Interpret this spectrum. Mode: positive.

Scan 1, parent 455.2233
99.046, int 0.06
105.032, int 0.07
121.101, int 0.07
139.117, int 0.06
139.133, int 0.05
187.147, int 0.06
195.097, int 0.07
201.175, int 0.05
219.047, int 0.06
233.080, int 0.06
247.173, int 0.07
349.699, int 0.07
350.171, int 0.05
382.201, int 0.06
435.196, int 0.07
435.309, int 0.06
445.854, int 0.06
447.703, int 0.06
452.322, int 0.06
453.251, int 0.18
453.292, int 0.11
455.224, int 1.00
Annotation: Best ion formula, uncertain: C21H36NaO9+. A better scan would help confirm this. Retention 4.2 min.

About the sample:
Species: Homo sapiens
Mass spectrometer: maXis
Study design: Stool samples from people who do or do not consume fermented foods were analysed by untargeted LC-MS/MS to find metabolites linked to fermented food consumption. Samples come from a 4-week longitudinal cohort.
Material: feces
Dataset: Danone fermentation study
